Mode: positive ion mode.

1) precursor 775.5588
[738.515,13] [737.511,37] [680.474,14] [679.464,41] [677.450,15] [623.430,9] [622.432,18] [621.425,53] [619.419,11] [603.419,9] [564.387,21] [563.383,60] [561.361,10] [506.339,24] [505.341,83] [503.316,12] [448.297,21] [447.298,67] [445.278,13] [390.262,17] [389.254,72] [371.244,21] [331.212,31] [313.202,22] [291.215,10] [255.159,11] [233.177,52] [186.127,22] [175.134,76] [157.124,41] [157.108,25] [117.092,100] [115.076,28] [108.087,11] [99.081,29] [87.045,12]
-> Low-mass fragments fit 157.108 C6H13N4O+, 115.076 C6H11O2+, 87.045 C4H7O2+. Formula: undetermined. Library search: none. It comes off at 577 s.

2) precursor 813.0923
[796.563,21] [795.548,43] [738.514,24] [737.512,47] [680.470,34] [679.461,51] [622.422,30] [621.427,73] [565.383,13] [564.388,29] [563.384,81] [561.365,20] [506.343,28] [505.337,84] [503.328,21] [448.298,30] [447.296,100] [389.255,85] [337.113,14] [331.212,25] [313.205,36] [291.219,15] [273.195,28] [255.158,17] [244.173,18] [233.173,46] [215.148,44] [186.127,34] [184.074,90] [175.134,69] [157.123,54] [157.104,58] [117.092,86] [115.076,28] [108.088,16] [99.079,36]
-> Low-mass fragments fit 157.123 C9H17O2+, 115.076 C6H11O2+. Formula: undetermined. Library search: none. It comes off at 588 s.

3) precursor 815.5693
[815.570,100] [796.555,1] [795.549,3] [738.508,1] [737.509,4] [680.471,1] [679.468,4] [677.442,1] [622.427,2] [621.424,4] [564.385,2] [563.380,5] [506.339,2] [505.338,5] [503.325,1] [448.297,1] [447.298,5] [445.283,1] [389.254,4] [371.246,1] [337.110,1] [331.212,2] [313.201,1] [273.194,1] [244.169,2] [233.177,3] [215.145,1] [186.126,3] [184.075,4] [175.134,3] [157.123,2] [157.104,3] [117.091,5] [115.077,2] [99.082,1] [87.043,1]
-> Low-mass fragments fit 157.123 C9H17O2+, 117.091 C6H13O2+. Formula: undetermined. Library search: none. It comes off at 589 s.

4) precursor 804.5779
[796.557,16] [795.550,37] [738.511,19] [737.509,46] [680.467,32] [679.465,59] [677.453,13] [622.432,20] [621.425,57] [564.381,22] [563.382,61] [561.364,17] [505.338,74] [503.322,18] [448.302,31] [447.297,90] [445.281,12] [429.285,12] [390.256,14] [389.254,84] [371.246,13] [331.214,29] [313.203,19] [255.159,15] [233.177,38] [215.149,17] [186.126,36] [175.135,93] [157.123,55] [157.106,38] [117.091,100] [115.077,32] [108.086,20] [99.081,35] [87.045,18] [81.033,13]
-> Low-mass fragments fit 117.091 C6H13O2+, 99.081 C6H11O+. Formula: undetermined. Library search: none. It comes off at 590 s.

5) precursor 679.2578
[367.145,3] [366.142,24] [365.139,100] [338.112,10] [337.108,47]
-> Ranked ion formulas (unconfirmed): C31H44NaO15+ 0.59. Top candidate: [M+Na]+ of C31H44O15. Assuming C31H44NaO15+: peaks explained: 365.139 C22H21O5+, 337.108 C20H17O5+. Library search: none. It comes off at 597 s.

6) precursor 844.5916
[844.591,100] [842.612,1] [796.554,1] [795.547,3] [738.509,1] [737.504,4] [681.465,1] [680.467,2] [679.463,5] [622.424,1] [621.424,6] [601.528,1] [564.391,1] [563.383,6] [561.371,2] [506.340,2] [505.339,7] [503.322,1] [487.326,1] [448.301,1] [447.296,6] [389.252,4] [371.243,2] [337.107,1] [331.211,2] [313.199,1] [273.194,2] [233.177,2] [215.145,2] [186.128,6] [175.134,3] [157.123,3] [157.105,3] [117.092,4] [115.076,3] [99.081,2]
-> Low-mass fragments fit 157.123 C9H17O2+, 115.076 C6H11O2+, 99.081 C6H11O+. Formula: undetermined. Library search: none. It comes off at 601 s.

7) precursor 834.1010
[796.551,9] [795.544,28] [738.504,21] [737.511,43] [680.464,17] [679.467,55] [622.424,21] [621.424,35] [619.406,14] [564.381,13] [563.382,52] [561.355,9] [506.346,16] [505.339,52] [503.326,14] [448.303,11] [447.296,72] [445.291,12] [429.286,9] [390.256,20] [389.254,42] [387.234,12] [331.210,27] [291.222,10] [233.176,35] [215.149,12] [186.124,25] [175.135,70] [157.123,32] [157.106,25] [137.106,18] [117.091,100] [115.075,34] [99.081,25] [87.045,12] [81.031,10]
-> Low-mass fragments fit 157.123 C9H17O2+, 117.091 C6H13O2+, 115.075 C6H11O2+, 99.081 C6H11O+, 87.045 C4H7O2+. Formula: undetermined. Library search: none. It comes off at 603 s.

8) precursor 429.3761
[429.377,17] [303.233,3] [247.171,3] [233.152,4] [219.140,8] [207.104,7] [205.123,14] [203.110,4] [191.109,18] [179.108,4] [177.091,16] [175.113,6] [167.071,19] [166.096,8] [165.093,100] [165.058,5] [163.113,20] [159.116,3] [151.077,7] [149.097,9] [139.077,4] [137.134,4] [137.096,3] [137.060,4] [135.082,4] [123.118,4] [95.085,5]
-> Low-mass fragments fit 167.071 C9H11O3+, 95.085 C7H11+. Formula: undetermined. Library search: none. It comes off at 611 s.

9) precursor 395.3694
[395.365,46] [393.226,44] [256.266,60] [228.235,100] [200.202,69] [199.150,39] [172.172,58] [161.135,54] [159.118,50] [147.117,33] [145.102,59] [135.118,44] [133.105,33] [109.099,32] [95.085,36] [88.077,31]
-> Ion formula probably C29H47+. This scan alone may not settle the call. Much of the strong signal is not assigned to this ion. It comes off at 618 s.

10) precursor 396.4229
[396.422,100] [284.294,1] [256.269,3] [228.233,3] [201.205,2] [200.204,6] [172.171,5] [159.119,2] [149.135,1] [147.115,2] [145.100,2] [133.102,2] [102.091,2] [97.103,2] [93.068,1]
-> Low-mass fragments fit 145.100 C11H13+, 102.091 C5H12NO+. Formula: undetermined. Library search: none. It comes off at 619 s.

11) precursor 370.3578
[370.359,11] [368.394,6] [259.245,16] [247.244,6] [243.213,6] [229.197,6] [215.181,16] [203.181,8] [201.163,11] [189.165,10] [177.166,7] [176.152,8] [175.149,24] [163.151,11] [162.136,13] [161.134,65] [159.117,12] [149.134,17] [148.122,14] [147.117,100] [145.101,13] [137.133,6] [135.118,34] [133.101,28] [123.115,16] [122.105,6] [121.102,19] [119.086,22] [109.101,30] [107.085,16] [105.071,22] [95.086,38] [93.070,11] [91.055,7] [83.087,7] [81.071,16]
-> Low-mass fragments fit 147.117 C11H15+, 145.101 C11H13+, 137.133 C10H17+, 133.101 C10H13+, 109.101 C8H13+, 107.085 C8H11+, 95.086 C7H11+, 93.070 C7H9+. Formula: undetermined. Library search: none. It comes off at 627 s.

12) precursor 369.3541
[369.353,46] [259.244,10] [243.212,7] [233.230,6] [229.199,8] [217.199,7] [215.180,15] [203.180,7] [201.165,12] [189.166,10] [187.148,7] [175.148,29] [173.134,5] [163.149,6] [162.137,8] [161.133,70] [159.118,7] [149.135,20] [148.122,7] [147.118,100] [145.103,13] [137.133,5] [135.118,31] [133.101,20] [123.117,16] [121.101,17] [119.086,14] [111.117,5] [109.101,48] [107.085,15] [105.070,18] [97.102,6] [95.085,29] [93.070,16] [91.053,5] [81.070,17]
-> Tentatively 5beta-cholestane-3alpha,7alpha-diol, CC(C)CCCC(C)C1CCC2C3C(O)CC4CC(O)CCC4(C)C3CCC12C or a related isomer (C27H48O2, [M+H-2H2O]+). It comes off at 628 s.
Structure candidates for C27H48O2 [M+H-2H2O]+, most likely first: 13% 5-beta-cholestan-3-beta,6-beta-diol, CC(C)CCCC(C)C1CCC2C3CC(O)C4CC(O)CCC4(C)C3CCC12C | 6% CC(C)CCCC(C)C1CCC2C3CCC4CC(O)CC(O)C4(C)C3CCC12C | 5% 5beta-cholestane-3alpha,7alpha-diol, CC(C)CCCC(C)C1CCC2C3C(O)CC4CC(O)CCC4(C)C3CCC12C | 5% 5alpha-Hydroxycholesterol, CC(C)CCCC(C)C1CCC2C3CCC4(O)CC(O)CCC4(C)C3CCC12C | 71% other
Peak formulas, by exact mass: 81.070 = C6H9+ | 93.070 = C7H9+ | 95.085 = C7H11+ | 97.102 = C7H13+ | 105.070 = C8H9+ | 107.085 = C8H11+ | 109.101 = C8H13+ | 111.117 = C8H15+ | 119.086 = C9H11+ | 121.101 = C9H13+ | 123.117 = C9H15+ | 133.101 = C10H13+ | 135.118 = C10H15+ | 137.133 = C10H17+ | 147.118 = C11H15+ | 161.133 = C12H17+ | 175.148 = C13H19+ | 187.148 = C14H19+ | 369.353 = C27H45+ (precursor)

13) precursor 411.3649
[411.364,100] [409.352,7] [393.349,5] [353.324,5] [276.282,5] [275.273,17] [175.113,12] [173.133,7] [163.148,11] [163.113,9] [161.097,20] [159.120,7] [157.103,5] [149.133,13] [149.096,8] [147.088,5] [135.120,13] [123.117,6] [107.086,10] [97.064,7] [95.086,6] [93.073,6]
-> Low-mass fragments fit 163.148 C12H19+, 149.096 C10H13O+, 123.117 C9H15+, 107.086 C8H11+. Formula: undetermined. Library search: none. It comes off at 632 s.

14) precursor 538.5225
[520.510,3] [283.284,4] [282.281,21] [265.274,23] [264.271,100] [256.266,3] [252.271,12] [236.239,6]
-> Ion formula probably C34H68NO3+. The call may need more than this one scan. It comes off at 650 s.

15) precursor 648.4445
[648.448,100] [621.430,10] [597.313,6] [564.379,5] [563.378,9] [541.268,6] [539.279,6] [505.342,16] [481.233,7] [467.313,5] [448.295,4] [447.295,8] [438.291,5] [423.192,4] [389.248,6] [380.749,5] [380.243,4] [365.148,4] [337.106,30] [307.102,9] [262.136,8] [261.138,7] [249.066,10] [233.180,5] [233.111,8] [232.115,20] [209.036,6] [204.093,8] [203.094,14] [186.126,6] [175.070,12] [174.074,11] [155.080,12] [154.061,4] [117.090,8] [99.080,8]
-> Low-mass fragments fit 154.061 C6H8N3O2+, 99.080 C6H11O+. Formula: undetermined. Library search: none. It comes off at 657 s.

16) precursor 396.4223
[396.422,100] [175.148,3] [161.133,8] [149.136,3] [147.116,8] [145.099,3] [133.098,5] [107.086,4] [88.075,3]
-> Ion formula probably C26H54NO+. This scan alone may not settle the call. It comes off at 661 s.

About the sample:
Species: Homo sapiens
Instrument: maXis
Study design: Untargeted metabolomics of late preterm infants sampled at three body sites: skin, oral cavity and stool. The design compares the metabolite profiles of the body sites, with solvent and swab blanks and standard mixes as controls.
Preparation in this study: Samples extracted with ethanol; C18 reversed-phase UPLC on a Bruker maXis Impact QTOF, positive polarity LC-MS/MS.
Clinical group: healthy late preterm infant
Material: feces
Method: C18 RP-UPLC maXis Impact positive mode
Tags: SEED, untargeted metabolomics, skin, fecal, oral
